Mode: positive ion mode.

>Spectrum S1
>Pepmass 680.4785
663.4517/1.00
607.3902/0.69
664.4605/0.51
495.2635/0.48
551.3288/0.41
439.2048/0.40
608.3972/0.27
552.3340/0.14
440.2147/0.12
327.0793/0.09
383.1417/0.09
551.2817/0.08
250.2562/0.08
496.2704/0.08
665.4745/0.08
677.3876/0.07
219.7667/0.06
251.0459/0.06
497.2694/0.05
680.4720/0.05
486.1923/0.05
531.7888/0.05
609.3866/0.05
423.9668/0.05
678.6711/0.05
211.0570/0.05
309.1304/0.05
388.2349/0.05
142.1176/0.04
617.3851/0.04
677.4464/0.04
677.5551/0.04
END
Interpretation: [M+NH4]+ of C42H63O4P; best candidate, uncertain: Tris(2,4-di-tert-butylphenyl)phosphate, CC(C)(C)c1ccc(OP(=O)(Oc2ccc(C(C)(C)C)cc2C(C)(C)C)Oc2ccc(C(C)(C)C)cc2C(C)(C)C)c(C(C)(C)C)c1. Class: Organic phosphoric acids and derivatives. RT = 747 s.
Annotated peaks: 680.4720 C42H67NO4P+ (precursor) | 663.4517 C42H64O4P+ | 607.3902 C38H56O4P+ | 551.3288 C34H48O4P+ | 495.2635 C30H40O4P+
Ranked candidates for C42H63O4P [M+NH4]+: Tris(2,4-di-tert-butylphenyl)phosphate, CC(C)(C)c1ccc(OP(=O)(Oc2ccc(C(C)(C)C)cc2C(C)(C)C)Oc2ccc(C(C)(C)C)cc2C(C)(C)C)c(C(C)(C)C)c1 (51%) | none of these (49%)

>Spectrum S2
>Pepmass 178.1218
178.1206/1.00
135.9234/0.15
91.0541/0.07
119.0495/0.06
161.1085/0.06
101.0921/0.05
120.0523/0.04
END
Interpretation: Best ion formula, uncertain: C11H16NO+. This scan alone may not settle the call. RT = 763 s

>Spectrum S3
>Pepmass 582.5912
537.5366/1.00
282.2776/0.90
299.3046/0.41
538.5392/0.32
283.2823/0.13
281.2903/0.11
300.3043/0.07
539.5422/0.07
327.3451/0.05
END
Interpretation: Tentatively N-[2-(hexadecanoylamino)ethyl]octadecanamide, CCCCCCCCCCCCCCCCCC(=O)NCCNC(=O)CCCCCCCCCCCCCCC or a related isomer (C36H72N2O2, [M+NH4]+). RT = 755 s.
Annotated peaks: 537.5366 C34H69N2O2+ | 299.3046 C18H39N2O+ | 282.2776 C18H36NO+
Ranked candidates for C36H72N2O2 [M+NH4]+: N-[2-(hexadecanoylamino)ethyl]octadecanamide, CCCCCCCCCCCCCCCCCC(=O)NCCNC(=O)CCCCCCCCCCCCCCC (69%) | none of these (31%)

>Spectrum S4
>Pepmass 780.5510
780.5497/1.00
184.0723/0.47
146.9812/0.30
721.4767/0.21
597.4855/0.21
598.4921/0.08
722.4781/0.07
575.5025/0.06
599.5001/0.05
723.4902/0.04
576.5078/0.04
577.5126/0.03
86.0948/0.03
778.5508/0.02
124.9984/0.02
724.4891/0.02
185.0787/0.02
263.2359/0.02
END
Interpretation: Best ion formula, uncertain: C42H80NNaO8P+. Class: Glycerophospholipids. RT = 745 s.
Annotated peaks: 780.5497 C42H80NNaO8P+ (precursor) | 724.4891 C38H72NNaO8P+ | 723.4902 C39H73NaO8P+ | 721.4767 C39H71NaO8P+ | 575.5025 C37H67O4+ | 263.2359 C18H31O+ | 146.9812 C2H5NaO4P+ | 86.0948 C5H12N+

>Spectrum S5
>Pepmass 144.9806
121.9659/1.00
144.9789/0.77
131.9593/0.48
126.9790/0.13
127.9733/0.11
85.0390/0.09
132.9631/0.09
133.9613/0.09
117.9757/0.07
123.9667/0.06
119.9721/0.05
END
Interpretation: Reads as inorganic or metal-containing ion. RT = 753 s

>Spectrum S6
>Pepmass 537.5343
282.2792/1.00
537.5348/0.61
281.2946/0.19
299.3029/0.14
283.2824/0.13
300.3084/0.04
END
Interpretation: Tentatively N-[2-(hexadecanoylamino)ethyl]hexadecanamide, CCCCCCCCCCCCCCCC(=O)NCCNC(=O)CCCCCCCCCCCCCCC or a related isomer (C34H68N2O2, [M+H]+). Class: Fatty Acyls. RT = 753 s.
Annotated peaks: 537.5348 C34H69N2O2+ (precursor) | 299.3029 C18H39N2O+ | 282.2792 C18H36NO+ | 281.2946 C18H37N2+
Ranked candidates for C34H68N2O2 [M+H]+: N-[2-(hexadecanoylamino)ethyl]hexadecanamide, CCCCCCCCCCCCCCCC(=O)NCCNC(=O)CCCCCCCCCCCCCCC (49%) | none of these (51%)

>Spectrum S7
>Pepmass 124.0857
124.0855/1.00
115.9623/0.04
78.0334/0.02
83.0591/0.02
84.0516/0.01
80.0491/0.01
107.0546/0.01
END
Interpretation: Composition C6H10N3+; not identified further. This scan alone may not settle the call. RT = 745 s

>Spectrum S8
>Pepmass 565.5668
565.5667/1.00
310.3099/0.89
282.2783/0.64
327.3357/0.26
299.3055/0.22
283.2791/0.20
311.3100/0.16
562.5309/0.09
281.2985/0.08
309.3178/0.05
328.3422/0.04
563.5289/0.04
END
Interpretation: Tentatively N-[2-(hexadecanoylamino)ethyl]octadecanamide, CCCCCCCCCCCCCCCCCC(=O)NCCNC(=O)CCCCCCCCCCCCCCC or a related isomer (C36H72N2O2, [M+H]+). RT = 755 s.
Annotated peaks: 565.5667 C36H73N2O2+ (precursor) | 327.3357 C20H43N2O+ | 310.3099 C20H40NO+ | 299.3055 C18H39N2O+ | 282.2783 C18H36NO+
Ranked candidates for C36H72N2O2 [M+H]+: N-[2-(hexadecanoylamino)ethyl]octadecanamide, CCCCCCCCCCCCCCCCCC(=O)NCCNC(=O)CCCCCCCCCCCCCCC (54%) | none of these (46%)

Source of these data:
Sample origin: Mus musculus
Instrument: maXis
Study design: Untargeted metabolomics of mouse tissues (feces, cecum, small and fetal intestine, placenta, brain) in a murine model of autism. Dams were given Streptococcus or saline, and PIC or saline control treatments, and offspring and maternal samples were profiled.
Preparation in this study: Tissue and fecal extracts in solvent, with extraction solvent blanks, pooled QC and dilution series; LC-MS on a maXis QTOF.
Title: CalTech murine model autism study
Repository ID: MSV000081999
